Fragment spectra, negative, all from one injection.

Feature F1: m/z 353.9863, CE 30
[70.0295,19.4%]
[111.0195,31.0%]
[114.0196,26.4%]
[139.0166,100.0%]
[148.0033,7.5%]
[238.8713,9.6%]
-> Small ions: 114.0196 C4H4NO3-, 70.0295 C3H4NO-. Tentative formulas, best first: C12H8N3O6S2- (score 0.20, explains 90%). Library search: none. Retention time: 304 s.

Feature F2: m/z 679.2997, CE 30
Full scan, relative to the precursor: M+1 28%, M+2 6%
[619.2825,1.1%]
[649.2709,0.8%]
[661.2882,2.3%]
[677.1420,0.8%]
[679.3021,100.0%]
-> Best ion formula, uncertain: C40H43N2O8-. This scan alone may not settle the call. Retention time: 307 s.
Peaks: 679.3021 C40H43N2O8- (precursor) | 661.2882 C40H41N2O7- (H2O lost) | 619.2825 C38H39N2O6- (C2H4O2 lost)

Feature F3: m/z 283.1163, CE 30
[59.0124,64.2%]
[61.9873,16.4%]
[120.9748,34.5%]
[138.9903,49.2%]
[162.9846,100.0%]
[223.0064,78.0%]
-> Best ion formula, uncertain: C14H19O6-. This scan alone may not settle the call. Much of the strong signal is not assigned to this ion. The spectrum may be mixed. Retention time: 308 s.

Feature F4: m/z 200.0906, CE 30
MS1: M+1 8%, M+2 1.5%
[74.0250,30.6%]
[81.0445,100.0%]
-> Best ion formula, uncertain: C9H14NO4-. This scan alone may not settle the call. Retention time: 309 s.

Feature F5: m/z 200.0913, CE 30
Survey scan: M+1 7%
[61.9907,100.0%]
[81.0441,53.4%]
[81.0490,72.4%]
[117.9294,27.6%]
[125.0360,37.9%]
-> Best ion formula, uncertain: C9H14NO4-. This scan alone may not settle the call. Much of the strong signal is not assigned to this ion. Retention time: 309 s.

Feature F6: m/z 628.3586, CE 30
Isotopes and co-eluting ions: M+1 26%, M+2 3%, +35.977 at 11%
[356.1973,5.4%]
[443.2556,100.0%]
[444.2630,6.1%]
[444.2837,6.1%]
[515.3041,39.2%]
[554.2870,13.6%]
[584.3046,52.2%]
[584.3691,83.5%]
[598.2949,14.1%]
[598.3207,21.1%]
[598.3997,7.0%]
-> Precursor loses CO2 to 584.3691. Tentative formulas, best first: C32H55NO9P- (score 0.53, explains 88%). The first would be C32H56NO9P as [M-H]-. Under C32H55NO9P-: assigned ions: 598.3207 C30H49NO9P-, 584.3691 C31H55NO7P-, 584.3046 C29H47NO9P-, 554.2870 C28H45NO8P-, 443.2556 C23H40O6P-, 356.1973 C18H31NO4P-. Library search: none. Retention time: 311 s.

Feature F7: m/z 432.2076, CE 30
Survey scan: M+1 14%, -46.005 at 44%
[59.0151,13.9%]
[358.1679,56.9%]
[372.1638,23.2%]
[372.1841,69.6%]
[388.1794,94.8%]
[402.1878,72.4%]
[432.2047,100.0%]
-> Precursor loses C2H4O2 to 372.1841. Small ions: 59.0151 C2H3O2-. No formula scored well. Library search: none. Retention time: 312 s.

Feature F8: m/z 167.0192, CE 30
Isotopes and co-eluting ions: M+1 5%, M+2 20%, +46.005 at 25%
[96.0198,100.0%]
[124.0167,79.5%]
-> Likely Uric acid, O=c1[nH]c(=O)c2[nH]c(O)nc2[nH]1 (C5H4N4O3, [M-H]-). This scan alone may not settle the call. Retention time: 312 s.
Candidates for C5H4N4O3 [M-H]-, with the chance of each: Uric acid, O=c1[nH]c(=O)c2[nH]c(O)nc2[nH]1: 0.71 | 2-(1,2,4-oxadiazol-5-yl)imidazolidine-4,5-dione, O=C1NC(c2ncno2)NC1=O: 0.04 | other: 0.25
Peaks: 124.0167 C4H2N3O2- (HNCO lost) | 96.0198 C3H2N3O- (C2HNO2 lost)

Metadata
Acquired on: ABI Sciex 6600 TripleTOF
Run type: pooled QC
Method: HILIC, negative mode
This injection: material: Holobiont; sample source: holobiont; chromatography: HILIC; ACQUITY UPLC BEH Amide (100 x 2.1mm,1.7um)
Project: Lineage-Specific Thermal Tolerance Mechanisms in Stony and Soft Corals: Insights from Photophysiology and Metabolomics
